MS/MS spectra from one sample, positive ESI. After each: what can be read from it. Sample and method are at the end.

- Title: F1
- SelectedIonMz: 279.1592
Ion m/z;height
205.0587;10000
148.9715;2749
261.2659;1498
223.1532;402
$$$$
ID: The ion is C16H23O4+. This scan alone may not settle the call. Much of the strong signal is not assigned to this ion. Eluted at 27.4 min.

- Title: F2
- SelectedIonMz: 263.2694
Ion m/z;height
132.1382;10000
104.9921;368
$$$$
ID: Ion formula probably C14H35N2O2+. Confidence 0.74. Eluted at 29.0 min.
Peaks:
  132.1382 C7H18NO+

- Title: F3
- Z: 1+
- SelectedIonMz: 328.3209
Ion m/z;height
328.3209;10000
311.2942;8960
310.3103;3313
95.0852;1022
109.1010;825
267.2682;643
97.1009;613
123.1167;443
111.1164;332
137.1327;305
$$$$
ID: Likely NAE 18:0, CCCCCCCCCCCCCCCCCC(=O)NCCO or a close isomer (C20H41NO2, [M+H]+). Confidence 0.70. Eluted at 29.0 min.
Peaks:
  95.0852 C7H11+
  97.1009 C7H13+
  109.1010 C8H13+
  123.1167 C9H15+
  267.2682 C18H35O+ loss of C2H7NO
  310.3103 C20H40NO+ loss of H2O
  311.2942 C20H39O2+ loss of NH3
  328.3209 precursor
Structure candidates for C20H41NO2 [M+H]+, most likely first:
  NAE 18:0, CCCCCCCCCCCCCCCCCC(=O)NCCO (0.70)
  other (0.30)

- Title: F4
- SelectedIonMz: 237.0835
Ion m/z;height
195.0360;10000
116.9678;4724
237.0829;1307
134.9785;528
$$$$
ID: Probably not a sample metabolite as such: calcium adduct ion, CaC8H21O3S+. Confidence 0.93. Eluted at 27.3 min.

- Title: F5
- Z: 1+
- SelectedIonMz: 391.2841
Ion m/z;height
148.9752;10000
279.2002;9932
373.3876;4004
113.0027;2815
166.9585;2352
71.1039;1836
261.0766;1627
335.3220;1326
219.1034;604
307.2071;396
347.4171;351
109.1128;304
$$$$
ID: Ion formula probably C24H39O4+. Much of the strong signal is not assigned to this ion. Eluted at 27.7 min.

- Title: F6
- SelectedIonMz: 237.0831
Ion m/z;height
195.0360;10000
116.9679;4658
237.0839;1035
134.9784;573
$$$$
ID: Probably not a sample metabolite as such: calcium adduct ion, CaC8H21O3S+. Confidence 0.93. Eluted at 28.3 min.

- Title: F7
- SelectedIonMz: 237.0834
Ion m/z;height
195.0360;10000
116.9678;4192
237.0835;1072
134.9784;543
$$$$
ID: Probably not a sample metabolite as such: calcium adduct ion, CaC8H21O3S+. Confidence 0.93. Eluted at 29.3 min.

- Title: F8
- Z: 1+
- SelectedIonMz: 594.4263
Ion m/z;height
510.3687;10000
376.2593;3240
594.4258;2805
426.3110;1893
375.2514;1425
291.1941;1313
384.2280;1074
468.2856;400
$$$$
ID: Ranked ion formulas (unconfirmed): C36H56N3O4+ (score 0.66, explains 100%). Under C36H56N3O4+: fragment formulas: 510.3687 C31H48N3O3+, 468.2856 C27H38N3O4+, 426.3110 C26H40N3O2+, 384.2280 C22H30N3O3+, 376.2593 C21H34N3O3+. Eluted at 27.6 min.

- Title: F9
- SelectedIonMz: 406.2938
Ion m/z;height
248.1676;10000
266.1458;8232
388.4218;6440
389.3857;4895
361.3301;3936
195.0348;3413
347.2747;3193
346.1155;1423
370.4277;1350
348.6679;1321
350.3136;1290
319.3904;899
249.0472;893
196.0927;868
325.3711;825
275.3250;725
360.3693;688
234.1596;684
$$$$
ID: Ion formula probably C22H41NNaO4+. This scan alone may not settle the call. Much of the strong signal is not assigned to this ion. Eluted at 27.3 min.

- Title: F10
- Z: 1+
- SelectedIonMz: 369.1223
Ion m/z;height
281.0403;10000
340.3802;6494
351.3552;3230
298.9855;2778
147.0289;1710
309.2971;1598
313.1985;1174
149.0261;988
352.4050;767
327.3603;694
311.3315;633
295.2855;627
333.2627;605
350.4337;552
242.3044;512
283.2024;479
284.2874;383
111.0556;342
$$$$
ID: Likely siloxane background ion. This scan alone may not settle the call. Confidence 0.93. Eluted at 29.2 min.

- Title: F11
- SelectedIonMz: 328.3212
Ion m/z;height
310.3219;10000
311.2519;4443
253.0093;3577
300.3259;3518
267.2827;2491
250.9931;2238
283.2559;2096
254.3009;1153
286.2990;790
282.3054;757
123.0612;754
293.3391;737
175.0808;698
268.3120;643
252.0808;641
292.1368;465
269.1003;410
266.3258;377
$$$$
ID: Ion formula probably C20H42NO2+. Much of the strong signal is not assigned to this ion. Eluted at 28.0 min.

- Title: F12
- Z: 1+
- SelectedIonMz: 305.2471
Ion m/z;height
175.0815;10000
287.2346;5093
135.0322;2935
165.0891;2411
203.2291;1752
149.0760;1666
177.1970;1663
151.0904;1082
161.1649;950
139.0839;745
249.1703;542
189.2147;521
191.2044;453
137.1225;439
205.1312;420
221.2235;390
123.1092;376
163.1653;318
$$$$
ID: The ion is C20H33O2+. This scan alone may not settle the call. Much of the strong signal is not assigned to this ion. Eluted at 26.9 min.

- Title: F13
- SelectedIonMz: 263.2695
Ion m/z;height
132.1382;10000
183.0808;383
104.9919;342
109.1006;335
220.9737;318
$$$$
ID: Ion formula probably C14H35N2O2+. Confidence 0.74. Eluted at 27.4 min.
Peaks:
  132.1382 C7H18NO+

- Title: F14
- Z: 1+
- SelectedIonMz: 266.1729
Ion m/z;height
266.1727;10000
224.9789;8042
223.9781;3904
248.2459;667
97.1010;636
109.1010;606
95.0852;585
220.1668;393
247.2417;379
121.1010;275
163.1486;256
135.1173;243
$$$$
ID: The ion is C13H25NNaO3+. This ion alone may not settle the call. Eluted at 27.0 min.

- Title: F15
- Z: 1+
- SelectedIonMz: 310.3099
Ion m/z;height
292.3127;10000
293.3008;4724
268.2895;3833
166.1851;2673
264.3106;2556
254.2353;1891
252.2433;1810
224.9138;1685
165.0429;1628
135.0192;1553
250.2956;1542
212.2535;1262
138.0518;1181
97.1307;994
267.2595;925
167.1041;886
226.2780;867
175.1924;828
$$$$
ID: Ion formula probably C20H40NO+. This scan alone may not settle the call. Much of the strong signal is not assigned to this ion. Eluted at 29.1 min.

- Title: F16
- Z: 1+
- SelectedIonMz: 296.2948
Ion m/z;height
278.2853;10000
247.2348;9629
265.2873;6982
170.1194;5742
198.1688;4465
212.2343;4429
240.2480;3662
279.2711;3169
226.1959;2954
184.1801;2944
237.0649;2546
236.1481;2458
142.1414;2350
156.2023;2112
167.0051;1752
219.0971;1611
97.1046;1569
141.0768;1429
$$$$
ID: The ion is C19H38NO+. Much of the strong signal is not assigned to this ion. Eluted at 29.0 min.

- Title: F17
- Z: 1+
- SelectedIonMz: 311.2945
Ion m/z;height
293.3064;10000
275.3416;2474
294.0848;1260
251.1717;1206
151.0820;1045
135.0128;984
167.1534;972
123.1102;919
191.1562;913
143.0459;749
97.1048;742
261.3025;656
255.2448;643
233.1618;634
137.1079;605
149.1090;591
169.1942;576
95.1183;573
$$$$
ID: Ion formula probably C20H39O2+. Much of the strong signal is not assigned to this ion. Eluted at 27.9 min.

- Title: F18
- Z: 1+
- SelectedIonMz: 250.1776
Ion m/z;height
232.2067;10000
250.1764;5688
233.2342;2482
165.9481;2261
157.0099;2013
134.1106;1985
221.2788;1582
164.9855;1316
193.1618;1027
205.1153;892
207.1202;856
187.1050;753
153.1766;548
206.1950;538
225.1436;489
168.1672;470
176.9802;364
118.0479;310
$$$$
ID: The ion is C13H25NNaO2+. This ion alone may not settle the call. Much of the strong signal is not assigned to this ion. Eluted at 26.9 min.

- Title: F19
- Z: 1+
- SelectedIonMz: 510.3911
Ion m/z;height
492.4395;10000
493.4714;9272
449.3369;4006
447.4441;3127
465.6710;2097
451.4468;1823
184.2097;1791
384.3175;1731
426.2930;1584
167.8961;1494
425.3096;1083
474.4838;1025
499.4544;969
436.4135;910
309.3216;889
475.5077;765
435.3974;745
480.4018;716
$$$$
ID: The ion is C26H57NO6P+. This scan alone may not settle the call. Much of the strong signal is not assigned to this ion. Eluted at 28.8 min.

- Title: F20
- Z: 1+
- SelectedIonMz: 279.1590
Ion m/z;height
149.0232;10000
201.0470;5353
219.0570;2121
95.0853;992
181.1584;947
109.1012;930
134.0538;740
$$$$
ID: Likely formula C16H22O4 ([M+H]+, ion C16H23O4+). Confidence 0.95. Eluted at 28.6 min.
Peaks:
  95.0853 C7H11+
  109.1012 C8H13+
  149.0232 C8H5O3+
  181.1584 C12H21O+ loss of C4H2O3
Structure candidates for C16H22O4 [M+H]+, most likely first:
  Dibutyl phthalate, CCCCOC(=O)c1ccccc1C(=O)OCCCC (0.30)
  Diisobutyl phthalate, CC(C)COC(=O)c1ccccc1C(=O)OCC(C)C (0.06)
  other (0.64)

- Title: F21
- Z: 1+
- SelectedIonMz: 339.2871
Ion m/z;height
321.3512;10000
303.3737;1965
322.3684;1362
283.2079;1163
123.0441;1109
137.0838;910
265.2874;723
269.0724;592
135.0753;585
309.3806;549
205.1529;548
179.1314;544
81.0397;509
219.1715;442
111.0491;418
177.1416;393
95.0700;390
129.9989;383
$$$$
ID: Ion formula probably C19H40NaO3+. This ion alone may not settle the call. Eluted at 29.0 min.

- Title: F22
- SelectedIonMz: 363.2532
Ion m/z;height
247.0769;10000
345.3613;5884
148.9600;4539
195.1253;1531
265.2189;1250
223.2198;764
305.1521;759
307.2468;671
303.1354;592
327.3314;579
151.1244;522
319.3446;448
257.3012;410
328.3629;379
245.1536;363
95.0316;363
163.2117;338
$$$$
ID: The ion is C22H35O4+. This scan alone may not settle the call. Much of the strong signal is not assigned to this ion. Eluted at 28.1 min.

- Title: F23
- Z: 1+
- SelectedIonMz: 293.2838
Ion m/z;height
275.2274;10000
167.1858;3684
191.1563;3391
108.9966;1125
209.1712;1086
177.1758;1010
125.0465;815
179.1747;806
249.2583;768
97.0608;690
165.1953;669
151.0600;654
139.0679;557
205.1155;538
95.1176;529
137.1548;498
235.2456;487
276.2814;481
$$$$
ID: The ion is C20H37O+. This scan alone may not settle the call. Much of the strong signal is not assigned to this ion. Eluted at 28.0 min.

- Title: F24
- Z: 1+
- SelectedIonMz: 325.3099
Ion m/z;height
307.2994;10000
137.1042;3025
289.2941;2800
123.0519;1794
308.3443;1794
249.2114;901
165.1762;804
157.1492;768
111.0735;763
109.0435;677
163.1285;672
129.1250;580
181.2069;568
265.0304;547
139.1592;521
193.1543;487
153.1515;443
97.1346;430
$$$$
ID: Tentatively the lipid FA 21:1 (C21H40O2, [M+H]+). Confidence 0.58. Eluted at 27.5 min.
Peaks:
  307.2994 C21H39O+ loss of H2O

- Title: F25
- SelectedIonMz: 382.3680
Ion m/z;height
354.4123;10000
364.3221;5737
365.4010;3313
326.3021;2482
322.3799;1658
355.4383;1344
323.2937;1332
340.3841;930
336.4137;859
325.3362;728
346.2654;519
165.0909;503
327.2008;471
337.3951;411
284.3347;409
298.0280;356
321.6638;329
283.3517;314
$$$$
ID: The ion is C24H48NO2+. This scan alone may not settle the call. Much of the strong signal is not assigned to this ion. Eluted at 28.2 min.

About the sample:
Species: Homo sapiens
MS platform: LTQ Orbitrap Velos
Method: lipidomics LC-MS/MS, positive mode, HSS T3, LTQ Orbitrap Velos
Time: 0 h
Material: primary lung fibroblasts
Treatment: icMERS-CoV infection
Data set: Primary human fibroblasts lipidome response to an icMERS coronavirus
Tags: omics, lipidomics, MERS-CoV, CoronaMassKB
